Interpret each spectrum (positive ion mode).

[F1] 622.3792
85.101=240 "C6H13+";
89.060=1000 "C4H9O2+";
95.086=133 "C7H11+";
97.101=145 "C7H13+";
107.085=160 "C8H11+";
125.096=212 "C8H13O+";
133.086=430 "C6H13O3+";
177.112=160 "C8H17O4+";
525.399=466;
542.425=161
ID: Best ion formula, uncertain: C30H56NO12+. A better scan would help confirm this. Confidence 0.75. Elutes at 340 s.

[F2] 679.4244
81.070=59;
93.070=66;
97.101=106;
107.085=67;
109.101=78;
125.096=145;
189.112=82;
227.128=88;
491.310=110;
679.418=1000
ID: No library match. No formula scored well. Low-mass fragments fit 125.096 C8H13O+, 109.101 C8H13+, 107.085 C8H11+, 97.101 C7H13+, 93.070 C7H9+, 81.070 C6H9+. Elutes at 344 s.

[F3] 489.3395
81.070=63 "C6H9+";
91.054=53 "C7H7+";
93.070=160 "C7H9+";
95.086=62 "C7H11+";
107.085=93 "C8H11+";
133.101=54 "C10H13+";
401.166=63;
402.170=201;
420.181=129;
489.341=1000 "C24H50NaO8+ (precursor)"
ID: Ion formula C24H50NaO8+; adduct and structure open. This ion alone may not settle the call. Confidence 0.97. Elutes at 354 s.

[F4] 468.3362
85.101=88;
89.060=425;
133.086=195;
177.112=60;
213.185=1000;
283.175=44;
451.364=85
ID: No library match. Ranked ion formulas (unconfirmed): C23H50NO6S+ (88% of fragment height). Low-mass fragments fit 133.086 C6H13O3+, 89.060 C4H9O2+, 85.101 C6H13+. Elutes at 357 s.

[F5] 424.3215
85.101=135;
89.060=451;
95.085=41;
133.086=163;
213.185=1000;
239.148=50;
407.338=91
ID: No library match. No formula scored well. Low-mass fragments fit 133.086 C6H13O3+, 89.060 C4H9O2+, 85.101 C6H13+. Elutes at 358 s.

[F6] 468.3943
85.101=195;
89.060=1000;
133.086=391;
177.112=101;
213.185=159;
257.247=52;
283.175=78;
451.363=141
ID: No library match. No formula scored well. Low-mass fragments fit 133.086 C6H13O3+, 89.060 C4H9O2+, 85.101 C6H13+. Elutes at 358 s.

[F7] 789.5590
85.101=162 "C6H13+";
87.044=178 "C4H7O2+";
89.060=1000 "C4H9O2+";
97.101=43 "C7H13+";
117.091=99 "C6H13O2+";
133.086=453 "C6H13O3+";
177.112=122 "C8H17O4+"
ID: [M+H]+ of C39H80O15; a weak lead is CCCCCCCCCCCOCCOCCOCCOCCOCCOCCOCCOCCOCCOCCOCCOCCOCCOCCO or something close to it. Class: Organooxygen compounds. Confidence 0.51. Elutes at 369 s.
Ranked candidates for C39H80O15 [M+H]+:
  CCCCCCCCCCCOCCOCCOCCOCCOCCOCCOCCOCCOCCOCCOCCOCCOCCOCCO: 34%
  other: 66%

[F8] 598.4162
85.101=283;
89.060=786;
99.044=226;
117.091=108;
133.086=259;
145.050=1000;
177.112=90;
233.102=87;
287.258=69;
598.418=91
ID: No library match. No formula scored well. Low-mass fragments fit 145.050 C6H9O4+, 133.086 C6H13O3+, 117.091 C6H13O2+, 99.044 C5H7O2+, 89.060 C4H9O2+, 85.101 C6H13+. Elutes at 383 s.

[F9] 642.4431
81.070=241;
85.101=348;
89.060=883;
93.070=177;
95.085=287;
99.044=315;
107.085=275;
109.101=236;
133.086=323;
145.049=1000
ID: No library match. No formula scored well. Low-mass fragments fit 145.049 C6H9O4+, 133.086 C6H13O3+, 109.101 C8H13+, 107.085 C8H11+, 99.044 C5H7O2+, 95.085 C7H11+, 93.070 C7H9+, 89.060 C4H9O2+, 85.101 C6H13+, 81.070 C6H9+. Elutes at 384 s.

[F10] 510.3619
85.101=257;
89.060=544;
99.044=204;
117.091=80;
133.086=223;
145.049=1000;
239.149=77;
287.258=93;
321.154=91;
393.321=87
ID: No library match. No formula scored well. Low-mass fragments fit 145.049 C6H9O4+, 133.086 C6H13O3+, 117.091 C6H13O2+, 99.044 C5H7O2+, 89.060 C4H9O2+, 85.101 C6H13+. Elutes at 384 s.

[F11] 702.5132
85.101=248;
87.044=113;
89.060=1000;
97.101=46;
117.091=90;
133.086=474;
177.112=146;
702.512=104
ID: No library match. Ranked ion formulas (unconfirmed): C38H72NO10+ (94% of fragment height). If C38H72NO10+: assigned ions: 117.091 C6H13O2+, 97.101 C7H13+, 87.044 C4H7O2+, 85.101 C6H13+. Elutes at 398 s.

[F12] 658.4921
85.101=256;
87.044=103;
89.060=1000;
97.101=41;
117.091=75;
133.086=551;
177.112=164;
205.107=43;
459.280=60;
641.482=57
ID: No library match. No formula scored well. Low-mass fragments fit 133.086 C6H13O3+, 117.091 C6H13O2+, 89.060 C4H9O2+, 87.044 C4H7O2+, 85.101 C6H13+. Elutes at 401 s.

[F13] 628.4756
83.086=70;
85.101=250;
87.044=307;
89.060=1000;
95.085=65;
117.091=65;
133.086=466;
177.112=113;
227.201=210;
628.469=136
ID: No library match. No formula scored well. Low-mass fragments fit 133.086 C6H13O3+, 117.091 C6H13O2+, 95.085 C7H11+, 89.060 C4H9O2+, 87.044 C4H7O2+, 85.101 C6H13+, 83.086 C6H11+. Elutes at 402 s.

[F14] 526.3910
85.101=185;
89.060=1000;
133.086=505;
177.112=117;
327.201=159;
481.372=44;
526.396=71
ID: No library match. No formula scored well. Low-mass fragments fit 133.086 C6H13O3+, 89.060 C4H9O2+, 85.101 C6H13+. Elutes at 407 s.

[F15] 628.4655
85.101=137 "C6H13+";
87.044=1000 "C4H7O2+";
89.060=415 "C4H9O2+";
133.086=230 "C6H13O3+";
177.112=60 "C8H17O4+";
628.468=77 "C31H66NO11+ (precursor)"
ID: Ion C31H66NO11+, likely [M+NH4]+ of C31H62O11; structure open. A better scan would help confirm this. Confidence 0.89. Elutes at 407 s.

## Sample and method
Source given for the study: Homo sapiens
MS platform: Q Exactive
Study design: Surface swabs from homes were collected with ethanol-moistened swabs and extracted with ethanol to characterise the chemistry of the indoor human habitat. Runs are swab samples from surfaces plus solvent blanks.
Setting: house
Extract: ethanol
Material: surface swab
Project: Homechem LCMS data
